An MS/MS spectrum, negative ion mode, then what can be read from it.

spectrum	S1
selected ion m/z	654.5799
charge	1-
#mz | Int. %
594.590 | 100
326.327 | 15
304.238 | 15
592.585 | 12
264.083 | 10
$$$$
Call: Reads as inorganic or metal-containing ion. This scan alone may not settle the call. (p = 0.78). Observed at 7.1 min. Collision energy 30.

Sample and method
Organism or sample type: Homo sapiens
MS platform: Thermo Q Exactive HF hybrid Orbitrap
Run details: treatment: fatty acid supplementation; material: iPSC-derived cardiomyocytes; time: 6 days; genotype: HADHA knockout; method: reversed phase C18, negative mode; mass range: lowmz
Dataset: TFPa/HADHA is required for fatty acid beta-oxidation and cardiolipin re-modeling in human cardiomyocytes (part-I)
